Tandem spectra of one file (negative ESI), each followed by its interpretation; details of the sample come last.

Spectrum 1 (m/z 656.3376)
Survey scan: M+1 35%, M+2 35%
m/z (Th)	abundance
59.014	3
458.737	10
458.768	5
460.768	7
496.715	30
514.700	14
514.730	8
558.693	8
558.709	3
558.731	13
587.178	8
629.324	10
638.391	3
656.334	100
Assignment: Losses from the precursor: HCN to 629.324. By mass alone: 59.014 C2H3O2-. No confident formula. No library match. Observed at 5.5 min. CE 30.

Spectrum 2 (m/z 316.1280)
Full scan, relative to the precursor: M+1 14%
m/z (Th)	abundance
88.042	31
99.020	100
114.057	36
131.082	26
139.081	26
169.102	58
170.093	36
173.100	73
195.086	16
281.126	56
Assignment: By mass alone: 114.057 C5H8NO2-. No confident formula. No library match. Observed at 5.6 min. CE 30.

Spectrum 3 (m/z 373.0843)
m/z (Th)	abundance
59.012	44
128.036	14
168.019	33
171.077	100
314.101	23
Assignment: By mass alone: 59.012 C2H3O2-. Ranked ion formulas (unconfirmed): C16H16F3N2O3S- 0.28. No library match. Observed at 5.6 min. CE 30.

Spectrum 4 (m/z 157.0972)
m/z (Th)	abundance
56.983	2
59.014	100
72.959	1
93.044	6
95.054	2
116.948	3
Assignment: Likely formula C7H14N2O2 ([M-H]-, ion C7H13N2O2-). A better scan would help confirm this. The spectrum may be mixed. Observed at 5.7 min. CE 30.
Peak assignments: m/z 93.044 C5H5N2- loss of C2H8O2; m/z 59.014 C2H3O2- loss of C5H10N2

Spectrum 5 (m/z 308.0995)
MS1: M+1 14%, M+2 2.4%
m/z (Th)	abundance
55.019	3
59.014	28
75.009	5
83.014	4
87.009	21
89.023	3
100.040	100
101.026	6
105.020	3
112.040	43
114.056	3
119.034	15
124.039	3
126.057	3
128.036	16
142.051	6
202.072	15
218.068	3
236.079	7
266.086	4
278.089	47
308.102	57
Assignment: Losses from the precursor: CH2O to 278.089, C6H12O6 to 128.036. Ranked ion formulas (unconfirmed): C11H18NO9- 0.74. If right, neutral C11H19NO9, [M-H]-. If C11H18NO9-: fragments: 278.089 C10H16NO8-, 266.086 C9H16NO8-, 236.079 C8H14NO7-, 202.072 C8H12NO5-, 142.051 C6H8NO3-, 128.036 C5H6NO3-, 119.034 C4H7O4-, 112.040 C5H6NO2-, 100.040 C4H6NO2-, 87.009 C3H3O3-, 75.009 C2H3O3-, 59.014 C2H3O2-. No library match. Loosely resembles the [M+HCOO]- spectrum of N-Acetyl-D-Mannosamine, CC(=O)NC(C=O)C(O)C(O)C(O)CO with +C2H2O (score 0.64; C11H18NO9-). Observed at 5.7 min. CE 30.

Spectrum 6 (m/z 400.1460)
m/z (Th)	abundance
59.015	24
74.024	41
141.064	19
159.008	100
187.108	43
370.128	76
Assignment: By mass alone: 74.024 C2H4NO2-, 59.015 C2H3O2-. Commonly read as 74.024 (glycinate), though other structures fit. No confident formula. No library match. The spectrum may be mixed. Observed at 5.7 min. CE 30.

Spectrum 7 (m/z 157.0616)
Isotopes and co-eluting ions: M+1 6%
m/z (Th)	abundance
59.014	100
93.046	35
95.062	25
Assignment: Composition C6H9N2O3-; not identified further. Observed at 5.7 min. CE 30.
Structure candidates for C6H10N2O3 [M-H]-, most likely first: 5-hydroxyectoine, CC1=NC(C(=O)O)C(O)CN1 (26%); 5-hydroxyiminopiperidine-2-carboxylic acid, O=C(O)C1CCC(=NO)CN1 (9%); 2-(3-oxopiperazin-2-yl)acetic acid, O=C(O)CC1NCCNC1=O (6%); other (59%)
Peak assignments: m/z 95.062 C5H7N2- loss of CH2O3; m/z 93.046 C5H5N2- loss of CH2O2 + H2O; m/z 59.014 C2H3O2- loss of C4H6N2O

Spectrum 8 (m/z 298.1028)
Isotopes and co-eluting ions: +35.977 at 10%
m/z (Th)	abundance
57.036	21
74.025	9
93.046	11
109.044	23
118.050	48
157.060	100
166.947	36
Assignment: By mass alone: 118.050 C4H8NO3-, 74.025 C2H4NO2-, 57.036 C3H5O-. No confident formula. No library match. Observed at 5.8 min. CE 30.

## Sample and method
Instrument: ABI Sciex 6600 TripleTOF
Method: HILIC, negative mode
Run type: pooled QC
Sample: chromatography: HILIC; ACQUITY UPLC BEH Amide (100 x 2.1mm,1.7um); sample source: holobiont; material: Holobiont
Project: Lineage-Specific Thermal Tolerance Mechanisms in Stony and Soft Corals: Insights from Photophysiology and Metabolomics
